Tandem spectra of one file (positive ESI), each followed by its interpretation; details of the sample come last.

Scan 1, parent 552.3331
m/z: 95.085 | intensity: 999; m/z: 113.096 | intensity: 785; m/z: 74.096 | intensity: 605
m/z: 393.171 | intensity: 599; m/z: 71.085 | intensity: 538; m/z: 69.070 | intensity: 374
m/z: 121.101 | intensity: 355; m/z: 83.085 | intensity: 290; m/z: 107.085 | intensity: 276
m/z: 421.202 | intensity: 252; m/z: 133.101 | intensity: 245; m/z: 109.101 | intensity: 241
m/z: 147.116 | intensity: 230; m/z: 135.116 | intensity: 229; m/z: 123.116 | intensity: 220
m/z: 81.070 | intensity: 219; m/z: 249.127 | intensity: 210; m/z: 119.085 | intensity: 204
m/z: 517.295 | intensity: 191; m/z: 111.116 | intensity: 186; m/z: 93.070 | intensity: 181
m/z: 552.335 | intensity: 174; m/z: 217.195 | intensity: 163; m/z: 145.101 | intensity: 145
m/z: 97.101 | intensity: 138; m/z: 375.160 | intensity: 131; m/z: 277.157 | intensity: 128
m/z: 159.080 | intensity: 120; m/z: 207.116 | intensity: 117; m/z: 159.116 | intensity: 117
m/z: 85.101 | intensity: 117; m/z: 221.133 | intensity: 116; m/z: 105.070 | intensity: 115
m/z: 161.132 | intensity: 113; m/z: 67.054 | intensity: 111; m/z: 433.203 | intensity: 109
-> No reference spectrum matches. Candidate ion formulas, none certain: C30H50NO6S+, score 0.82. Assuming C30H50NO6S+: fragments: 517.295 C30H45O5S+, 421.202 C23H33O5S+, 393.171 C21H29O5S+, 277.157 C20H21O+, 249.127 C18H17O+, 221.133 C17H17+, 217.195 C16H25+, 207.116 C16H15+, 161.132 C12H17+, 159.116 C12H15+, 159.080 C11H11O+, 147.116 C11H15+, 145.101 C11H13+, 135.116 C10H15+, 133.101 C10H13+, 123.116 C9H15+, 119.085 C9H11+, 113.096 C7H13O+, 111.116 C8H15+, 109.101 C8H13+, 107.085 C8H11+, 105.070 C8H9+, 97.101 C7H13+, 95.085 C7H11+, 93.070 C7H9+, 85.101 C6H13+, 83.085 C6H11+, 81.070 C6H9+, 74.096 C4H12N+, 71.085 C5H11+, 69.070 C5H9+, 67.054 C5H7+. Losses from the precursor: H2O + NH3 to 517.295. Elutes at 5.5 min.

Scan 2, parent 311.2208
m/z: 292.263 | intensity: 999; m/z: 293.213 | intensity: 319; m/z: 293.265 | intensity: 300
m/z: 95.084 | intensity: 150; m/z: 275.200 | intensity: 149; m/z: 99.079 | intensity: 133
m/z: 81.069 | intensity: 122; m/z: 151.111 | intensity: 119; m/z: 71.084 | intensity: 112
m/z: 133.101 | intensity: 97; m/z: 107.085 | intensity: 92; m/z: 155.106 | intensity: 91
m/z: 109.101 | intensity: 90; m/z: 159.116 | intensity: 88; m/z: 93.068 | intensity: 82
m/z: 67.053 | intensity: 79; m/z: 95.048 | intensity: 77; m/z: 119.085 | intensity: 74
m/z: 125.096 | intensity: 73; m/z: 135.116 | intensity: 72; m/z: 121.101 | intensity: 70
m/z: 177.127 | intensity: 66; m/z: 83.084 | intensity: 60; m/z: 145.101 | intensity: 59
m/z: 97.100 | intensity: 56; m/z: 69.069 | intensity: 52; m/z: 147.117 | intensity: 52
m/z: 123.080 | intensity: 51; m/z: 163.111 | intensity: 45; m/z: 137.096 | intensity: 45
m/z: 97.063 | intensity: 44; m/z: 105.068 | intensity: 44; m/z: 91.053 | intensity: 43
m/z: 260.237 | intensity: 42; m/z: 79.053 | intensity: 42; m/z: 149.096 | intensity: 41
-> Ion formula C18H31O4+; adduct and structure open. A better scan would help confirm this. Elutes at 5.5 min.

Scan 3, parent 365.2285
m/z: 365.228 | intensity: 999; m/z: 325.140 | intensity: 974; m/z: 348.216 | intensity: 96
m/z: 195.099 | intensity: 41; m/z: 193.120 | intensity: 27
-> Ion formula C19H34NaO5+; adduct and structure open. A better scan would help confirm this. Elutes at 5.6 min.

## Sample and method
Sample origin: Alternaria
Mass spectrometer: Q Exactive
Study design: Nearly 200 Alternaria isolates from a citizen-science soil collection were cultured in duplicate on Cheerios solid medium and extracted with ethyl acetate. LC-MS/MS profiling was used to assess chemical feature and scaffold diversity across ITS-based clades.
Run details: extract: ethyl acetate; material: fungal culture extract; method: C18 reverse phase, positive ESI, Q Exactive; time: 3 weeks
Data set: Chemical and Genetic Fungal Diversity
Tags: LCMS, ALTERNARIA
MassIVE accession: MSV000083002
